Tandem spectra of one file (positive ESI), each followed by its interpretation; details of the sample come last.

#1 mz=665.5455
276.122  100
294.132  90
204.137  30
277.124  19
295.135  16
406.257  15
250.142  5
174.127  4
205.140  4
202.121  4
Ion formula probably C39H73N2O6+. Elutes at 17.3 min.
Peak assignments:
294.132 = C15H20NO5+
276.122 = C15H18NO4+
250.142 = C14H20NO3+
204.137 = C13H18NO+
202.121 = C13H16NO+
174.127 = C12H16N+

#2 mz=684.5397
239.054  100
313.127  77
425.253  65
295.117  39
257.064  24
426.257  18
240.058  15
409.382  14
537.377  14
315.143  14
Ion formula probably C39H74NO8+. Elutes at 17.8 min.
Peak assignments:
315.143 = C15H23O7+
313.127 = C15H21O7+
295.117 = C15H19O6+
257.064 = C11H13O7+
239.054 = C11H11O6+

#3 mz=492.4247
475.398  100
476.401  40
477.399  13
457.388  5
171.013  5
Precursor loses NH3 to 475.398. Candidate ion formulas, none certain: C27H58NO6+ 0.89; C31H58NOS+ 0.10. Under C27H58NO6+: main product ions: 475.398 C27H55O6+, 457.388 C27H53O5+. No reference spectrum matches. Elutes at 17.3 min.

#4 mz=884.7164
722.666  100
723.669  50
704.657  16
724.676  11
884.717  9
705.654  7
Precursor loses C6H10O5 to 722.666, C6H12O6 to 704.657. No formula scored well. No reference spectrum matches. Elutes at 17.7 min.

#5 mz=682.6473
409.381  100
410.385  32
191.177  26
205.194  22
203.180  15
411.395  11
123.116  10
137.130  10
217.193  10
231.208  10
C46H84NO2+; most likely C46H80O2 as [M+NH4]+. No structure assigned. A better scan would help confirm this. Elutes at 17.5 min.
Peak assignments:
411.395 = C30H51+
409.381 = C30H49+
231.208 = C17H27+
217.193 = C16H25+
205.194 = C15H25+
203.180 = C15H23+
191.177 = C14H23+
137.130 = C10H17+
123.116 = C9H15+

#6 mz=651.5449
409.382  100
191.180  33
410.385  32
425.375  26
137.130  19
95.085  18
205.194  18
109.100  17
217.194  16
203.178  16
Candidate ion formulas, none certain: C42H71N2O3+ 0.13. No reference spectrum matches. Elutes at 17.7 min.

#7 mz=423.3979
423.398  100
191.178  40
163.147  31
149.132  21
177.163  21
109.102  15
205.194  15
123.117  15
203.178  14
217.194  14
Ion formula probably C31H51+. Elutes at 17.4 min.
Peak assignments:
423.398 = C31H51+ precursor
217.194 = C16H25+
205.194 = C15H25+
203.178 = C15H23+
191.178 = C14H23+
177.163 = C13H21+
163.147 = C12H19+
149.132 = C11H17+
123.117 = C9H15+
109.102 = C8H13+

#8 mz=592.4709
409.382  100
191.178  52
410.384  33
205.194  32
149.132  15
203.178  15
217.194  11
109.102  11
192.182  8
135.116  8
C39H62NO3+; most likely C39H58O3 as [M+NH4]+. No structure assigned. Elutes at 17.5 min.
Peak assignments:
409.382 = C30H49+
217.194 = C16H25+
205.194 = C15H25+
203.178 = C15H23+
191.178 = C14H23+
149.132 = C11H17+
135.116 = C10H15+
109.102 = C8H13+

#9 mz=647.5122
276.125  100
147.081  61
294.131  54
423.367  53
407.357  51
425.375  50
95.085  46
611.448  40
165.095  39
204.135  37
No formula scored well. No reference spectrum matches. Elutes at 17.3 min.

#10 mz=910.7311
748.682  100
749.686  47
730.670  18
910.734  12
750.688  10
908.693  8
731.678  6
Precursor loses C6H10O5 to 748.682, C6H12O6 to 730.670. No formula scored well. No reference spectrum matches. Elutes at 17.8 min.

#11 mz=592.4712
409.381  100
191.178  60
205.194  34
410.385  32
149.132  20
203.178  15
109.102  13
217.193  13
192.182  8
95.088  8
C39H62NO3+; most likely C39H58O3 as [M+NH4]+. No structure assigned. Elutes at 17.5 min.
Peak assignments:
409.381 = C30H49+
217.193 = C16H25+
205.194 = C15H25+
203.178 = C15H23+
191.178 = C14H23+
149.132 = C11H17+
109.102 = C8H13+

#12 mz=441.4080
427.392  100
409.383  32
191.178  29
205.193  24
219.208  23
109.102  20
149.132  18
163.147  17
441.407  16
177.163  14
C31H53O+; most likely C31H52O as [M+H]+. No structure assigned. Elutes at 17.2 min.
Peak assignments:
441.407 = C31H53O+ precursor
427.392 = C30H51O+ (CH2 lost)
409.383 = C30H49+ (CH4O lost)
219.208 = C16H27+
205.193 = C15H25+
191.178 = C14H23+
177.163 = C13H21+
163.147 = C12H19+
149.132 = C11H17+
109.102 = C8H13+

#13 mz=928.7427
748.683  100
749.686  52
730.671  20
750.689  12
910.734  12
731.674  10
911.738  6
Precursor loses H2O to 910.734, C6H12O6 to 748.683. No formula scored well. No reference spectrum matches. Elutes at 17.7 min.

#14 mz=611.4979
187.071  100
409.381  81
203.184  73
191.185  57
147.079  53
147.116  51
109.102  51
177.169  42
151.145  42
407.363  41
Fragments with one fitting formula: 109.102 C8H13+. No formula scored well. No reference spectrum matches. Elutes at 17.1 min.

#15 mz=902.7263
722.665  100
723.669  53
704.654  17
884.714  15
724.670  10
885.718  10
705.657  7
Precursor loses H2O to 884.714, C6H12O6 to 722.665. No formula scored well. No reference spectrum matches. Elutes at 17.6 min.

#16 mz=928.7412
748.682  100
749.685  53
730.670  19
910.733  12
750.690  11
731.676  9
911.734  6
Precursor loses H2O to 910.733, C6H12O6 to 748.682. No formula scored well. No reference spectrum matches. Elutes at 17.8 min.

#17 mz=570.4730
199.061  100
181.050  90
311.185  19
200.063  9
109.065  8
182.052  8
C33H64NO6+; most likely C33H60O6 as [M+NH4]+. No structure assigned. Elutes at 17.2 min.
Peak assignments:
311.185 = C17H27O5+
199.061 = C9H11O5+
181.050 = C9H9O4+
109.065 = C7H9O+
Structure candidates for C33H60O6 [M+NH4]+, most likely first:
tris(2-ethylhexyl) cyclohexane-1,2,4-tricarboxylate, CCCCC(CC)COC(=O)C1CCC(C(=O)OCC(CC)CCCC)C(C(=O)OCC(CC)CCCC)C1 (0.16)
tris(2-ethylhexyl) cyclohexane-1,2,3-tricarboxylate, CCCCC(CC)COC(=O)C1CCCC(C(=O)OCC(CC)CCCC)C1C(=O)OCC(CC)CCCC (0.10)
tris(2-ethylhexyl) cyclohexane-1,3,5-tricarboxylate, CCCCC(CC)COC(=O)C1CC(C(=O)OCC(CC)CCCC)CC(C(=O)OCC(CC)CCCC)C1 (0.07)
trioctyl cyclohexane-1,3,5-tricarboxylate, CCCCCCCCOC(=O)C1CC(C(=O)OCCCCCCCC)CC(C(=O)OCCCCCCCC)C1 (0.05)
tris(6-methylheptyl) cyclohexane-1,3,5-tricarboxylate, CC(C)CCCCCOC(=O)C1CC(C(=O)OCCCCCC(C)C)CC(C(=O)OCCCCCC(C)C)C1 (0.04)
not listed (0.58)

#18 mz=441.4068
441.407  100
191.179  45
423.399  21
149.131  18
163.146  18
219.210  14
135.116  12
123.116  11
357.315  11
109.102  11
C31H53O+; most likely C31H52O as [M+H]+. No structure assigned. Elutes at 17.6 min.
Peak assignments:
441.407 = C31H53O+ precursor
423.399 = C31H51+ (H2O lost)
357.315 = C25H41O+ (C6H12 lost)
219.210 = C16H27+
191.179 = C14H23+
163.146 = C12H19+
149.131 = C11H17+
135.116 = C10H15+
123.116 = C9H15+
109.102 = C8H13+

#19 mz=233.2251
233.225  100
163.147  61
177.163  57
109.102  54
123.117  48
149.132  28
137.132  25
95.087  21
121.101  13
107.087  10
Ion formula probably C17H29+. Elutes at 17.4 min.
Peak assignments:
233.225 = C17H29+ precursor
177.163 = C13H21+ (C4H8 lost)
163.147 = C12H19+ (C5H10 lost)
149.132 = C11H17+ (C6H12 lost)
137.132 = C10H17+ (C7H12 lost)
123.117 = C9H15+
121.101 = C9H13+
109.102 = C8H13+
107.087 = C8H11+
95.087 = C7H11+

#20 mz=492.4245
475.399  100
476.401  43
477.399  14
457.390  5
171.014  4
Precursor loses NH3 to 475.399. Candidate ion formulas, none certain: C27H58NO6+ 0.86. Under C27H58NO6+: fragments: 475.399 C27H55O6+, 457.390 C27H53O5+. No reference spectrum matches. Elutes at 17.4 min.

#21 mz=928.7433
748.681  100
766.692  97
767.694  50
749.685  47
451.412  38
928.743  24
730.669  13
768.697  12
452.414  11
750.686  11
Precursor loses C6H10O5 to 766.692, C6H12O6 to 748.681. No formula scored well. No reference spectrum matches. Elutes at 17.5 min.

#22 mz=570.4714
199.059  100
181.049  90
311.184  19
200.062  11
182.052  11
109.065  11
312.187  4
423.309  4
C33H64NO6+; most likely C33H60O6 as [M+NH4]+. No structure assigned. Elutes at 17.1 min.
Peak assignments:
311.184 = C17H27O5+
199.059 = C9H11O5+
181.049 = C9H9O4+
109.065 = C7H9O+
Structure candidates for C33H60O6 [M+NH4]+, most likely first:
tris(2-ethylhexyl) cyclohexane-1,2,4-tricarboxylate, CCCCC(CC)COC(=O)C1CCC(C(=O)OCC(CC)CCCC)C(C(=O)OCC(CC)CCCC)C1 (0.16)
tris(2-ethylhexyl) cyclohexane-1,2,3-tricarboxylate, CCCCC(CC)COC(=O)C1CCCC(C(=O)OCC(CC)CCCC)C1C(=O)OCC(CC)CCCC (0.09)
tris(2-ethylhexyl) cyclohexane-1,3,5-tricarboxylate, CCCCC(CC)COC(=O)C1CC(C(=O)OCC(CC)CCCC)CC(C(=O)OCC(CC)CCCC)C1 (0.07)
trioctyl cyclohexane-1,3,5-tricarboxylate, CCCCCCCCOC(=O)C1CC(C(=O)OCCCCCCCC)CC(C(=O)OCCCCCCCC)C1 (0.06)
tris(6-methylheptyl) cyclohexane-1,2,3-tricarboxylate, CC(C)CCCCCOC(=O)C1CCCC(C(=O)OCCCCCC(C)C)C1C(=O)OCCCCCC(C)C (0.05)
not listed (0.57)

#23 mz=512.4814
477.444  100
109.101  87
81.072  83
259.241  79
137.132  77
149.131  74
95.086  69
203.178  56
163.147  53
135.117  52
C35H62NO+; most likely C35H58O as [M+NH4]+. No structure assigned. Elutes at 17.4 min.
Peak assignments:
477.444 = C35H57+ (H2O + NH3 lost)
259.241 = C19H31+
203.178 = C15H23+
163.147 = C12H19+
149.131 = C11H17+
137.132 = C10H17+
135.117 = C10H15+
109.101 = C8H13+
95.086 = C7H11+

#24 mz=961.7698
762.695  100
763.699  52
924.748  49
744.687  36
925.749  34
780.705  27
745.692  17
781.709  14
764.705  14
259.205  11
Precursor loses 2 H2O to 925.749, C6H12O6 to 781.709. No formula scored well. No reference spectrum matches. Elutes at 17.6 min.

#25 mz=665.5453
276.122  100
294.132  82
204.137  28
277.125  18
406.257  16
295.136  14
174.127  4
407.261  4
Ion formula probably C39H73N2O6+. Elutes at 17.2 min.
Peak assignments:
294.132 = C15H20NO5+
276.122 = C15H18NO4+
204.137 = C13H18NO+
174.127 = C12H16N+

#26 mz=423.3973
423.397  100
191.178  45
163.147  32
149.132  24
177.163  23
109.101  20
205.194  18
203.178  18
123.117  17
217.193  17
Ion formula probably C31H51+. Elutes at 17.3 min.
Peak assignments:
423.397 = C31H51+ precursor
217.193 = C16H25+
205.194 = C15H25+
203.178 = C15H23+
191.178 = C14H23+
177.163 = C13H21+
163.147 = C12H19+
149.132 = C11H17+
123.117 = C9H15+
109.101 = C8H13+

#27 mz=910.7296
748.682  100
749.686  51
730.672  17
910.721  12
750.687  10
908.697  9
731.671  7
Precursor loses C6H10O5 to 748.682, C6H12O6 to 730.672. No formula scored well. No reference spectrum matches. Elutes at 17.8 min.

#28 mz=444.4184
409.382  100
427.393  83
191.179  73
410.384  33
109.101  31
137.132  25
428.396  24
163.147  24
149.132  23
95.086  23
C30H54NO+; most likely C30H50O as [M+NH4]+. No structure assigned. Likely class: Prenol lipids. Elutes at 17.2 min.
Peak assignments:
427.393 = C30H51O+ (NH3 lost)
409.382 = C30H49+ (H2O + NH3 lost)
191.179 = C14H23+
163.147 = C12H19+
149.132 = C11H17+
137.132 = C10H17+
109.101 = C8H13+
95.086 = C7H11+

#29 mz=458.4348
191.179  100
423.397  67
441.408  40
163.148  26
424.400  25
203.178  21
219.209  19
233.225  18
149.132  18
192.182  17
Ion formula C31H56NO+; adduct and structure open. A better scan would help confirm this. Elutes at 17.3 min.
Peak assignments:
441.408 = C31H53O+ (NH3 lost)
423.397 = C31H51+ (H2O + NH3 lost)
233.225 = C17H29+
219.209 = C16H27+
203.178 = C15H23+
191.179 = C14H23+
163.148 = C12H19+
149.132 = C11H17+

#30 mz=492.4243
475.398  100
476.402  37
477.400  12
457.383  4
Precursor loses NH3 to 475.398. Candidate ion formulas, none certain: C27H58NO6+ 0.83. Under C27H58NO6+: fragments: 475.398 C27H55O6+, 457.383 C27H53O5+. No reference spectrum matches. Elutes at 17.5 min.

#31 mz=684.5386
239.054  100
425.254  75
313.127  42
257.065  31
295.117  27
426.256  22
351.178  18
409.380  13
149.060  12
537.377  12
Ion formula probably C39H74NO8+. Elutes at 17.8 min.
Peak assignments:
351.178 = C19H27O6+
313.127 = C15H21O7+
295.117 = C15H19O6+
257.065 = C11H13O7+
239.054 = C11H11O6+
149.060 = C9H9O2+

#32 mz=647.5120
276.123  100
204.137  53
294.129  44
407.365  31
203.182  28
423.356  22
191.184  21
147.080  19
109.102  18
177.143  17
Fragments with one fitting formula: 109.102 C8H13+. No formula scored well. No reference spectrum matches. Elutes at 17.3 min.

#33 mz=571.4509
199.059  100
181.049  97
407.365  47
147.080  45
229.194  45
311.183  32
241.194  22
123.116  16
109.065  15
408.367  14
Ion formula probably C40H59O2+. Elutes at 17.3 min.
Peak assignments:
407.365 = C30H47+
241.194 = C18H25+
229.194 = C17H25+
147.080 = C10H11O+
123.116 = C9H15+
109.065 = C7H9O+

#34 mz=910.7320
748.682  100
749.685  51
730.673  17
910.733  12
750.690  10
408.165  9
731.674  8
Precursor loses C6H10O5 to 748.682, C6H12O6 to 730.673. No formula scored well. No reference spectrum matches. Elutes at 17.7 min.

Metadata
Source given for the study: eudicotyledons
MS platform: Maxis II q-TOF
Preparation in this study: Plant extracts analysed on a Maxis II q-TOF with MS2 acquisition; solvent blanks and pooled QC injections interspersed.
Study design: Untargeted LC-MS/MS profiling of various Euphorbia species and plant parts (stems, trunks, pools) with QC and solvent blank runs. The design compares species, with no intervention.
Material: main branch
Title: Various plant parts
